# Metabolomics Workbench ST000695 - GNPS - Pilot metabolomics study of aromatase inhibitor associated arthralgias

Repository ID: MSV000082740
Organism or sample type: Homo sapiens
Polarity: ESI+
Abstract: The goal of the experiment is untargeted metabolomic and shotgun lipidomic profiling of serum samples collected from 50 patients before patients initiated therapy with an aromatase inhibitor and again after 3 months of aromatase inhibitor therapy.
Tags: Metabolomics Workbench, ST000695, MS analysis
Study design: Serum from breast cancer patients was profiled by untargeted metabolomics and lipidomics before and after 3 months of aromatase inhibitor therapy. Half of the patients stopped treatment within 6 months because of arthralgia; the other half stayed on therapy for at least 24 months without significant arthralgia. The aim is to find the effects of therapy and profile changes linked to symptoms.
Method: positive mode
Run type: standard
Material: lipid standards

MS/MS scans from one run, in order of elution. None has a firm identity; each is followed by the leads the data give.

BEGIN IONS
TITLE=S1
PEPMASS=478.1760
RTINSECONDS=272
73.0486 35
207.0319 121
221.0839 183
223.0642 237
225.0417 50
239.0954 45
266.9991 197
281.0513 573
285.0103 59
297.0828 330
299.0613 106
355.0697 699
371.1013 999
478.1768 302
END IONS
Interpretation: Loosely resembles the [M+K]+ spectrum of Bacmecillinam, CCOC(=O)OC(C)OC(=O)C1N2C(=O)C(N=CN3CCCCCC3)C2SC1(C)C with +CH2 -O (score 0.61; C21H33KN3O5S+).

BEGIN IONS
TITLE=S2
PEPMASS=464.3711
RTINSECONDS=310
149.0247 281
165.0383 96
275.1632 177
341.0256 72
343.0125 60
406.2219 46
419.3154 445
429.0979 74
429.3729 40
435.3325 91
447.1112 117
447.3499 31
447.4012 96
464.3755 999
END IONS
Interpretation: Tentative composition C28H50NO4+.
Peaks: 149.0247: C8H5O3+ | 419.3154: C26H43O4+ (loss of C2H7N) | 447.3499: C28H47O4+ (loss of NH3) | 464.3755: precursor

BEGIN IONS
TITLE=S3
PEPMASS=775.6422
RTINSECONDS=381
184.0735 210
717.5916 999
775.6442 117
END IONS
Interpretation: Tentative composition C42H88N4O6P+. This ion alone may not settle the call.
Peaks: 717.5916: C40H82N2O6P+ (loss of C2H6N2) | 775.6442: precursor

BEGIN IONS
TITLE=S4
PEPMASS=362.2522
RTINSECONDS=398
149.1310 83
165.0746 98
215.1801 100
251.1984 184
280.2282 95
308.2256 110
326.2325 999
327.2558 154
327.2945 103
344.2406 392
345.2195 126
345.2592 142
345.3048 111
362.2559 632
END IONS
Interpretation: Ranked ion formulas (unconfirmed): C18H36NO6+ (score 0.91, explains 45%). If right, neutral C18H35NO6, [M+H]+. If C18H36NO6+: fragments: 344.2406 C18H34NO5+, 326.2325 C18H32NO4+, 280.2282 C17H30NO2+, 251.1984 C16H27O2+, 215.1801 C16H23+, 165.0746 C6H13O5+. Losses from the precursor: H2O to 344.2406, 2 H2O to 326.2325.

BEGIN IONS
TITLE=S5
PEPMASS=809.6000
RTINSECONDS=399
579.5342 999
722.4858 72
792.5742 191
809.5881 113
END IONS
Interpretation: Tentative composition C47H86O8P+. This ion alone may not settle the call.
Peaks: 579.5342: C37H71O4+

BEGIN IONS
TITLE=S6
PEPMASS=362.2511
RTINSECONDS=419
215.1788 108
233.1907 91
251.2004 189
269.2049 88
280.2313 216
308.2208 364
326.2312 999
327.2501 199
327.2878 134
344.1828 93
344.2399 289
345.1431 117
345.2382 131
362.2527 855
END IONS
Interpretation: Ranked ion formulas (unconfirmed): C18H36NO6+ (score 0.78, explains 48%). If right, neutral C18H35NO6, [M+H]+. If C18H36NO6+: assigned ions: 326.2312 C18H32NO4+, 308.2208 C18H30NO3+, 251.2004 C16H27O2+, 233.1907 C16H25O+, 215.1788 C16H23+. Losses from the precursor: H2O to 344.2399, 2 H2O to 326.2312, 3 H2O to 308.2208.

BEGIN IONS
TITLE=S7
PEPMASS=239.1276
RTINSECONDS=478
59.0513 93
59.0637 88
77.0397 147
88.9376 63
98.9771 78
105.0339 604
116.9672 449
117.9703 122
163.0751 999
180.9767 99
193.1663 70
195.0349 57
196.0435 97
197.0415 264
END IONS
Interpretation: C13H19O4+; most likely C13H18O4 as [M+H]+. No structure assigned. Class: Benzene and substituted derivatives.
Peaks: 77.0397: C6H5+ | 105.0339: C7H5O+ | 163.0751: C10H11O2+ (loss of C3H8O2)

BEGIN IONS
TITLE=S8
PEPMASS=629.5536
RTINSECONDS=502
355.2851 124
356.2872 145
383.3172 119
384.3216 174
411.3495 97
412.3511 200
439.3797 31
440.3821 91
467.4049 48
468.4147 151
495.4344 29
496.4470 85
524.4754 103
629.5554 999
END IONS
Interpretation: Tentative composition C37H74NO6+.

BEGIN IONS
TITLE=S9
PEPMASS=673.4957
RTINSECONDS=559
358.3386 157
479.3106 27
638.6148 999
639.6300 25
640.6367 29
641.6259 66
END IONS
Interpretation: Reads as inorganic or metal-containing ion.

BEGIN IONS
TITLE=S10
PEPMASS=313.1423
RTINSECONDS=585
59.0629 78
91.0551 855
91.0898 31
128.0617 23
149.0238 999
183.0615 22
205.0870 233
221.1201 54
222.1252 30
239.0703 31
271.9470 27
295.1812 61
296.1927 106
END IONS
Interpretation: [M+H]+ of C19H20O4; probably Benzyl butyl phthalate, CCCCOC(=O)c1ccccc1C(=O)OCc1ccccc1 or a near isomer. Class: Benzene and substituted derivatives.
Possible structures for C19H20O4 [M+H]+ (probability): Benzyl butyl phthalate, CCCCOC(=O)c1ccccc1C(=O)OCc1ccccc1 44% | other 56%
Peaks: 91.0551: C7H7+ | 149.0238: C8H5O3+ | 205.0870: C12H13O3+

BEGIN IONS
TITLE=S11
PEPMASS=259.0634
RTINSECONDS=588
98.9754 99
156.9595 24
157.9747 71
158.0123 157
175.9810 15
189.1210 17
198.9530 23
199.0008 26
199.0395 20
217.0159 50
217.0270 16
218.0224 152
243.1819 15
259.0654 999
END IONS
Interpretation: Reads as iron adduct ion (FeC13H17NO+).

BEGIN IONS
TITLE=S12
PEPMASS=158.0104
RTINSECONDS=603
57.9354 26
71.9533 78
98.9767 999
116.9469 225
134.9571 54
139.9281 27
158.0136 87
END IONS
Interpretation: Reads as inorganic or metal-containing ion.

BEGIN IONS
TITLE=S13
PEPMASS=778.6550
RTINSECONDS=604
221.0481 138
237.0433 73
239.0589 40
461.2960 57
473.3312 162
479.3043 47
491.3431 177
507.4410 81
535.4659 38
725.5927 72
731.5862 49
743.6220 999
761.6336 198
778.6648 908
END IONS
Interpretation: Losses from the precursor: NH3 to 761.6336, H2O + NH3 to 743.6220.

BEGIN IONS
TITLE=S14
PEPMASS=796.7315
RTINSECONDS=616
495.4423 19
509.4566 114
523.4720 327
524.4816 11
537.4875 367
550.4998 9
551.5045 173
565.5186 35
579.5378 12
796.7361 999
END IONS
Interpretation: Tentative composition C49H98NO6+.
Peaks: 495.4423: C31H59O4+ | 509.4566: C32H61O4+ | 523.4720: C33H63O4+ | 537.4875: C34H65O4+ | 551.5045: C35H67O4+ | 565.5186: C36H69O4+ | 796.7361: precursor

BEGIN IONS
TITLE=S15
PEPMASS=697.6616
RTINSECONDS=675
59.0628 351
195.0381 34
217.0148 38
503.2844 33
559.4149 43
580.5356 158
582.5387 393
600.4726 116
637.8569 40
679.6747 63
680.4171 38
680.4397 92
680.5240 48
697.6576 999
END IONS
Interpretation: Ion formula C47H86NO2+; adduct and structure open. The selected precursor is its M+1 isotope peak.

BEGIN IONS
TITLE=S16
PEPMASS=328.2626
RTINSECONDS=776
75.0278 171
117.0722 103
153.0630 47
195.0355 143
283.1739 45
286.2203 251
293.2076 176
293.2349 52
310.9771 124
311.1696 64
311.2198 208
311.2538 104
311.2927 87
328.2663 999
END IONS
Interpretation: No annotation.

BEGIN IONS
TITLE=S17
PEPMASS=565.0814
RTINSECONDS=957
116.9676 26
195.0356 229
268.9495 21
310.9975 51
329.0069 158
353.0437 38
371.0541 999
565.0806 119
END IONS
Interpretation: Ranked ion formulas (unconfirmed): C27H22N2O8PS+ (score 0.12, explains 100%).

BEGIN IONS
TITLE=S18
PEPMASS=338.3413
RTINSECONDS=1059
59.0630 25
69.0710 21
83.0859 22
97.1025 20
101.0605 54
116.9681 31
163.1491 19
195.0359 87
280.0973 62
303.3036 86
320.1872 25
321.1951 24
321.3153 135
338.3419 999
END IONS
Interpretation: Probably FA 22:1 amide, C22H43NO, as [M+H]+.
Peaks: 69.0710: C5H9+ | 83.0859: C6H11+ | 97.1025: C7H13+ | 163.1491: C12H19+ | 303.3036: C22H39+ (loss of H2O + NH3) | 321.3153: C22H41O+ (loss of NH3) | 338.3419: precursor

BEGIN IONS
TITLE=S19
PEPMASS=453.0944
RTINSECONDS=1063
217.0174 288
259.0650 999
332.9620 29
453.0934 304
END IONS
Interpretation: Ranked ion formulas (unconfirmed): C19H21N2O9S+ (score 0.16, explains 74%).

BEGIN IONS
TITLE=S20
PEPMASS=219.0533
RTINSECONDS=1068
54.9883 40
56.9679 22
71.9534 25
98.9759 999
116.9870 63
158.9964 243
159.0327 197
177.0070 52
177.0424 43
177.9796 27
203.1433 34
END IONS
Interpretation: Reads as metal adduct ion.
